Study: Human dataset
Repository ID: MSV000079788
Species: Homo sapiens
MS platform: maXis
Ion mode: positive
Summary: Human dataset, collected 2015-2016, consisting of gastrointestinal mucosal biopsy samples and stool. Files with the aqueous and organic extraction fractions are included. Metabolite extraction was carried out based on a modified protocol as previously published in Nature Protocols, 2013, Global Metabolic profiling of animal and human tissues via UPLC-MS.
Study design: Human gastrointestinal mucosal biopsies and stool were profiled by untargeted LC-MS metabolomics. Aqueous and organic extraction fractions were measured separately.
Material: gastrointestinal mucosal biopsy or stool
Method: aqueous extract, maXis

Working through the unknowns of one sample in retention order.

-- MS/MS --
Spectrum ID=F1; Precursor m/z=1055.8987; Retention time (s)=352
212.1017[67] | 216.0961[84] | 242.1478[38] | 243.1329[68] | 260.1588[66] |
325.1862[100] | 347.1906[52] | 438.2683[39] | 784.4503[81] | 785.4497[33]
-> No formula scored well. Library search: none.

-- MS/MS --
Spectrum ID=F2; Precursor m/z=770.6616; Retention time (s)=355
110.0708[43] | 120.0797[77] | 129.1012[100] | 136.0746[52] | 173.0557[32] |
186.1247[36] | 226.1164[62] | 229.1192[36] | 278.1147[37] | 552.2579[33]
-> By mass alone: 110.0708 C5H8N3+. Possible markers: 110.0708 (histidine immonium). No formula scored well. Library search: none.

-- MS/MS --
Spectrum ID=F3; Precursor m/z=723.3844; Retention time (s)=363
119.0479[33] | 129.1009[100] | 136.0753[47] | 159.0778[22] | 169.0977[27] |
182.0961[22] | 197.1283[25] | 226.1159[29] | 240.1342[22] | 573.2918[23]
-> By mass alone: 136.0753 C8H10NO+. Possible markers: 136.0753 (tyrosine immonium). No formula scored well. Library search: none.

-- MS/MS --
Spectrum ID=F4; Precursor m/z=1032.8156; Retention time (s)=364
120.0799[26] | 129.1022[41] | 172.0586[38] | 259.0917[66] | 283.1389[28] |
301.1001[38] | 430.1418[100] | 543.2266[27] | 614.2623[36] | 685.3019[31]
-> No formula scored well. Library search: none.

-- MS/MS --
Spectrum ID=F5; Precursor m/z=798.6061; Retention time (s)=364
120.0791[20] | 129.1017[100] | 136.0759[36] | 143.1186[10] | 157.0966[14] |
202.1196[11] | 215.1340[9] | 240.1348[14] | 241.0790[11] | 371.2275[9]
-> By mass alone: 157.0966 C7H13N2O2+, 136.0759 C8H10NO+. Possible markers: 136.0759 (tyrosine immonium). No formula scored well. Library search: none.

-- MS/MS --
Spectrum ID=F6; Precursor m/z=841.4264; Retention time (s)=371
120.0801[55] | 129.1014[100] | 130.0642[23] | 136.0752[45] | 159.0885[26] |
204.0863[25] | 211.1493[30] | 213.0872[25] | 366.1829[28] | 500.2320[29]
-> By mass alone: 136.0752 C8H10NO+, 130.0642 C9H8N+. Possible markers: 136.0752 (tyrosine immonium), 130.0642 (indole methylene). No formula scored well. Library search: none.

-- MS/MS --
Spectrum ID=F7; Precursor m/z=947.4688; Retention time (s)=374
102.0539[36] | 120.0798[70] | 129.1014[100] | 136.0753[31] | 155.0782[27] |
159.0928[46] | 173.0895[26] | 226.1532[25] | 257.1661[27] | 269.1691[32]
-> By mass alone: 136.0753 C8H10NO+, 102.0539 C4H8NO2+. Possible markers: 136.0753 (tyrosine immonium). No formula scored well. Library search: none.

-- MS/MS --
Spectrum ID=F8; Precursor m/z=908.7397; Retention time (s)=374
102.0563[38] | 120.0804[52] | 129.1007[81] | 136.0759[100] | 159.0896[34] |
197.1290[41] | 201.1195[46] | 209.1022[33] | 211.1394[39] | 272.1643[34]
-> By mass alone: 136.0759 C8H10NO+. Possible markers: 136.0759 (tyrosine immonium). No formula scored well. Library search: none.
